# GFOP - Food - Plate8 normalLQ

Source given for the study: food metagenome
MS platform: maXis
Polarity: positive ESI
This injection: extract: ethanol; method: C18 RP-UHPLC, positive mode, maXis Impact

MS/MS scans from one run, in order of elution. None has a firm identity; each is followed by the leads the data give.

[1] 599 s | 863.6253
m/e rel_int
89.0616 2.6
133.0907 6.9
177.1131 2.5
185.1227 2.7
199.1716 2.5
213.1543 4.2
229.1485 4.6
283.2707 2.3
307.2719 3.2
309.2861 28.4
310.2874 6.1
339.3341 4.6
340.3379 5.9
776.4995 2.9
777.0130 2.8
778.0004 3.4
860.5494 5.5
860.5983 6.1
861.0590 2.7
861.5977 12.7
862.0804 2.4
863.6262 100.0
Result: Best ion formula, uncertain: C46H88NO13+. The selected precursor is its M+1 isotope peak.

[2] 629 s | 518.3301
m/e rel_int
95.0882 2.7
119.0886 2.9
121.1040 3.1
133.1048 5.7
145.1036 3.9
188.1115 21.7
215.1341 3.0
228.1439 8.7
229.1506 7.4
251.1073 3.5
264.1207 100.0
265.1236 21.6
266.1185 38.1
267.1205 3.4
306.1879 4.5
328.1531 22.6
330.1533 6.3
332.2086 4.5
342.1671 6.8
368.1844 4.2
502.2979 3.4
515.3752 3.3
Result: Best ion formula, uncertain: C30H48NO4S+.

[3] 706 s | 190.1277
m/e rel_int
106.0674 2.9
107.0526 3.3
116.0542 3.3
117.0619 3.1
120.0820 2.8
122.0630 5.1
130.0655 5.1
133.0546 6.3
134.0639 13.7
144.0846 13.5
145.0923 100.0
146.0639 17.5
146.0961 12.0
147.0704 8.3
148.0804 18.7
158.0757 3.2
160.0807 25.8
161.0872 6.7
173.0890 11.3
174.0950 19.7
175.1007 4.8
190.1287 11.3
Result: Precursor loses C3H6 to 148.0804, C2H6O to 144.0846, C4H8 to 134.0639.

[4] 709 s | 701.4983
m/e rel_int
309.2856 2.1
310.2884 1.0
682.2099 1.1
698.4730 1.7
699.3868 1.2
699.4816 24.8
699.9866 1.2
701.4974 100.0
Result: Candidate ion formulas, none certain: C42H69O8+, score 0.16.

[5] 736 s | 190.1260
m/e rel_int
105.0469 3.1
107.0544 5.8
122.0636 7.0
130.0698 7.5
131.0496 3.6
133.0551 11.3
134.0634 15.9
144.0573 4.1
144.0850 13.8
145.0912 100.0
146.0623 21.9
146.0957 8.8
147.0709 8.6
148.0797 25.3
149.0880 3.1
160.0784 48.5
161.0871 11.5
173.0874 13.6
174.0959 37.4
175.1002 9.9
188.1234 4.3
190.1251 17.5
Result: Precursor loses C3H6 to 148.0797, C2H6O to 144.0850, C4H8 to 134.0634.

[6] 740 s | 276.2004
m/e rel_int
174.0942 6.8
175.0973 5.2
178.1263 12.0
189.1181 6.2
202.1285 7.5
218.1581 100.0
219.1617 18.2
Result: Candidate ion formulas, none certain: C14H30NO2S+, score 0.09.

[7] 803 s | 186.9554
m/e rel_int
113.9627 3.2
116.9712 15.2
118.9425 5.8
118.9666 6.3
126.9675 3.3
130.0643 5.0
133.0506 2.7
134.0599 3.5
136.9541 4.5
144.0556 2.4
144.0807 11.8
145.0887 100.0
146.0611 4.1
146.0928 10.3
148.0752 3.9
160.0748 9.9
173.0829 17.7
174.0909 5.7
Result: Not annotated.

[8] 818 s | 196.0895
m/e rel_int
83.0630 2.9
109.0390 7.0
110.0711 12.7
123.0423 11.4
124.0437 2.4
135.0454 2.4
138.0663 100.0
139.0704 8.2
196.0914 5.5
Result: By mass alone: 110.0711 C5H8N3+.

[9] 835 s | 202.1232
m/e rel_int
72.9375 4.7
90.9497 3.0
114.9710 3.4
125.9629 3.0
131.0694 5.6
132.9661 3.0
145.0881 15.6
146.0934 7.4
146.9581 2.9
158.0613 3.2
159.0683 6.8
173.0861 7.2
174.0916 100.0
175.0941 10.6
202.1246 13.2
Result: Best ion formula, uncertain: C13H16NO+. This spectrum alone may not be enough to confirm it. Estimated probability 0.80.
Ranked candidates for C13H15NO [M+H]+: 6-ethoxy-2,4-dimethylquinoline, CCOc1ccc2nc(C)cc(C)c2c1 (47%); not listed (53%)
Annotated peaks: m/z 202.1246 precursor; m/z 174.0916 C11H12NO+ (loss of C2H4); m/z 145.0881 C10H11N+•
